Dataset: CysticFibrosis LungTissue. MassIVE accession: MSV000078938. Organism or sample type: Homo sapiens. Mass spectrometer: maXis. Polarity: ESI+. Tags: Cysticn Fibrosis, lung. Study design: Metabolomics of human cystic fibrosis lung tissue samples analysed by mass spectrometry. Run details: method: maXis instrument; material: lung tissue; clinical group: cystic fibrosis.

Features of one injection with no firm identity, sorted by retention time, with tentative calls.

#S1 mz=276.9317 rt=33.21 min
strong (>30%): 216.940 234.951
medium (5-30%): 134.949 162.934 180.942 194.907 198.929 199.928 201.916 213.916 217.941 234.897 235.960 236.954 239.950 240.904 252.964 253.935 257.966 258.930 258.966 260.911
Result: Likely inorganic or metal-containing ion. Confidence 0.80.

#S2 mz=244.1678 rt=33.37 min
strong (>30%): 159.070 244.169 [C16H22NO+ (precursor)]
medium (5-30%): 160.073 172.076 [C11H10NO+ (C5H12 lost)] 185.903 194.911 203.915 212.918 230.929 231.946 239.938
weak (<5%): 113.060 130.064 [C9H8N+] 173.081 176.899 178.909 191.953 193.948 204.057 204.940 208.946 229.936
Result: C16H22NO+; most likely C16H21NO as [M+H]+. No structure assigned. Class: Quinolines and derivatives. Confidence 0.78.
Chance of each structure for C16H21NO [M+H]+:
- HHQ, CCCCCCCc1cc(=O)c2ccccc2[nH]1: 0.20
- 2-(5-methylhexyl)-1H-quinolin-4-one, CC(C)CCCCc1cc(=O)c2ccccc2[nH]1: 0.16
- other: 0.64

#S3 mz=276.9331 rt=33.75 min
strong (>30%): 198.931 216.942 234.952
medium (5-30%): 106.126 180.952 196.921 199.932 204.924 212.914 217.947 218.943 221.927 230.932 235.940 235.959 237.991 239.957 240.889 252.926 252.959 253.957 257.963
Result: Likely inorganic or metal-containing ion. Confidence 0.80.

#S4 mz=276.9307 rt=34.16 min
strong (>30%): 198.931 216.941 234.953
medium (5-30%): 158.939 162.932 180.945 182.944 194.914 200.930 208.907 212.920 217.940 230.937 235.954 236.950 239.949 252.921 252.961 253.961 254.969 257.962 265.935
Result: Likely inorganic or metal-containing ion. Confidence 0.80.

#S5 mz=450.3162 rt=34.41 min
strong (>30%): 414.301 [C26H40NO3+ (2 H2O lost)]
medium (5-30%): 107.084 [C8H11+] 121.103 [C9H13+] 135.116 [C10H15+] 145.105 158.085 164.148 175.151 201.162 254.204 321.251 339.259 340.272 341.246 [C23H33O2+] 356.860 366.875 415.305 415.502 416.299 417.827 432.310 [C26H42NO4+ (H2O lost)] 433.314
Result: Tentatively glycodeoxycholic acid, CC(CCC(=O)NCC(=O)O)C1CCC2C3CCC4CC(O)CCC4(C)C3CC(O)C12C (C26H43NO5, [M+H]+). Confidence 0.56.
Chance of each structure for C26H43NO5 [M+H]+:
- glycodeoxycholic acid, CC(CCC(=O)NCC(=O)O)C1CCC2C3CCC4CC(O)CCC4(C)C3CC(O)C12C: 0.56
- other: 0.44

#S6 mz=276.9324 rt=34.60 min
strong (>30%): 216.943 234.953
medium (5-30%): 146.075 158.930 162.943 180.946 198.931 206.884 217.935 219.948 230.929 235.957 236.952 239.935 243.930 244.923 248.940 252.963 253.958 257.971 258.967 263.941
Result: Likely inorganic or metal-containing ion. Confidence 0.80.

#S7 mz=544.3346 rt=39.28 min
strong (>30%): 146.980 184.074 [C5H15NO4P+]
medium (5-30%): 72.035 78.011 124.997 148.132 [C7H18NO2+] 185.084 240.916 337.274 [C21H37O3+] 374.841 413.828 428.856 446.865 458.133 480.499 483.247 498.495 498.987 505.321 507.497 542.313 544.337 [C28H51NO7P+ (precursor)]
Result: C28H51NO7P+; most likely C28H50NO7P as [M+H]+. No structure assigned. A better scan would help confirm this. Confidence 0.73.

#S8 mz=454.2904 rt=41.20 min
strong (>30%): 313.276 [C19H37O3+] 314.277 454.292 [C21H45NO7P+ (precursor)]
medium (5-30%): 109.108 255.896 273.888 282.282 [C18H36NO+] 283.287 290.211 [C18H28NO2+] 290.899 334.139 354.018 368.874 386.365 393.245 [C19H38O6P+ (C2H7NO lost)] 394.243 422.075 422.161 435.243 436.277 437.286 438.984
Result: A weak lead: LPE 16:0, C21H44NO7P, [M+H]+. Confidence 0.58.

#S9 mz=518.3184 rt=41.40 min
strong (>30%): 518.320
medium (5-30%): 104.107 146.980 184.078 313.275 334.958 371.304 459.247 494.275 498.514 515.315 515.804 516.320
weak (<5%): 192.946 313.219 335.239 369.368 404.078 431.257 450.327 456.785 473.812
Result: A weak lead: LPC 16:0, C24H50NO7P, [M+Na]+.

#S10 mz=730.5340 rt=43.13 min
strong (>30%): 184.076
medium (5-30%): 125.002 185.075 337.266 470.208 543.491 [C33H68O3P+] 544.486 694.903 726.556 728.547 730.528
weak (<5%): 186.077 340.298 [C24H38N+]
Result: C40H77NO8P+; most likely C40H76NO8P as [M+H]+. No structure assigned. Confidence 0.94.

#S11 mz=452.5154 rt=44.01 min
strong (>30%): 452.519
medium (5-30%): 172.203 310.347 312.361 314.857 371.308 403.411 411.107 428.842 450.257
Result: Best ion formula, uncertain: C31H66N+.

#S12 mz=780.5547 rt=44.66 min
strong (>30%): 184.073 [C5H15NO4P+]
medium (5-30%): 124.995 173.144 625.255 756.570 776.583 777.528 778.595
Result: C44H79NO8P+; most likely C44H78NO8P as [M+H]+. No structure assigned. Confidence 0.80.

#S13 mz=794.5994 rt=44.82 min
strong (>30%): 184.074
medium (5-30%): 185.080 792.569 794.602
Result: Likely the lipid PC O-38:5 (C46H84NO7P, [M+H]+). Confidence 0.83.

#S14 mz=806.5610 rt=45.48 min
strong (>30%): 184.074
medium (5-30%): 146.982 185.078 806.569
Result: Best ion formula, uncertain: C46H81NO8P+. Class: Glycerophospholipids. A better scan would help confirm this. Confidence 0.84.

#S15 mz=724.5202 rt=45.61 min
strong (>30%): 184.073 [C5H15NO4P+] 203.182 [C15H23+] 266.283 [C18H36N+] 361.275 [C23H37O3+] 364.253 583.499 724.527 [C41H75NO7P+ (precursor)]
medium (5-30%): 97.108 109.099 123.082 [C8H11O+] 131.083 133.100 [C10H13+] 149.160 279.264 337.275 [C21H37O3+] 362.271 [C22H36NO3+] 365.261 438.306 542.492 583.515 587.460 [C37H64O3P+] 720.576
Result: Best ion formula, uncertain: C41H75NO7P+. Confidence 0.56.

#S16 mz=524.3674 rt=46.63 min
strong (>30%): 184.074 524.371 [C26H55NO7P+ (precursor)]
medium (5-30%): 104.107 [C5H14NO+] 185.079 506.361 [C26H53NO6P+ (H2O lost)]
weak (<5%): 95.088 125.001 [C2H6O4P+] 341.305 [C21H41O3+] 507.356 522.602
Result: Best ion formula, uncertain: C26H55NO7P+. Class: Glycerophospholipids. A better scan would help confirm this. Confidence 0.89.

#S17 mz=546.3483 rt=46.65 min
strong (>30%): 104.107 [C5H14NO+] 146.981 [C2H5NaO4P+] 341.305 [C21H41O3+] 487.276 [C23H45NaO7P+ (C3H9N lost)] 546.351 [C26H54NNaO7P+ (precursor)]
medium (5-30%): 164.993 [C2H7NaO5P+] 184.068 325.878 342.304 444.262 488.282 489.283 506.353 544.566
weak (<5%): 105.111 176.990 340.857 438.813 443.274 465.242 514.301 543.330
Result: A weak lead: LPC 18:0, C26H54NO7P, [M+Na]+. Confidence 0.53.

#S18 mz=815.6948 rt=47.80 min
strong (>30%): 184.074
medium (5-30%): 150.127 [C10H16N+] 185.080 186.078 812.620 813.536 813.656 813.674 815.706 [C47H96N2O6P+ (precursor)]
weak (<5%): 146.986 [C4H4O4P+]
Result: C47H96N2O6P+; most likely C47H95N2O6P as [M+H]+. No structure assigned. Confidence 0.84.

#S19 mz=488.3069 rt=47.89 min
strong (>30%): 488.311 [C23H48NNaO6P+ (precursor)]
medium (5-30%): 176.994 195.006 240.917 308.907 427.260 [C21H41NaO5P+ (C2H7NO lost)] 429.276 445.268 [C21H43NaO6P+ (C2H5N lost)] 446.277
weak (<5%): 448.295
Result: A weak lead: LPE O-18:1, C23H48NO6P, [M+Na]+. Confidence 0.51.

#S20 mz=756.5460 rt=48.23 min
strong (>30%): 146.981 [C2H5NaO4P+] 756.553 [C40H80NNaO8P+ (precursor)]
medium (5-30%): 184.073 239.243 551.503 552.500 573.483 574.484 [C34H65NNaO4+] 697.475 [C37H71NaO8P+ (C3H9N lost)] 698.480 752.461 752.579 752.964 753.443 753.547 753.962
weak (<5%): 179.177 185.082 [C9H13O4+] 441.222 707.634 710.159 753.767
Result: Best ion formula, uncertain: C40H80NNaO8P+. Confidence 0.66.

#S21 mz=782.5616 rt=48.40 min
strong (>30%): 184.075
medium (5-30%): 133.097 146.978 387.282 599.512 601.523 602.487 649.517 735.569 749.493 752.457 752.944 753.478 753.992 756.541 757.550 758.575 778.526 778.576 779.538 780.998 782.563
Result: Best ion formula, uncertain: C42H82NNaO8P+. Confidence 0.66.

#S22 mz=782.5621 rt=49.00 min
strong (>30%): 184.074 [C5H15NO4P+]
medium (5-30%): 124.998 146.982 185.082 [C9H13O4+] 577.532 579.560 600.512 734.577 752.953 756.566 778.484 779.529 779.554 780.544
weak (<5%): 165.000 578.525 626.501 715.475 727.475 778.558
Result: A weak lead: PC 36:4, C44H80NO8P, [M+H]+. Confidence 0.56.
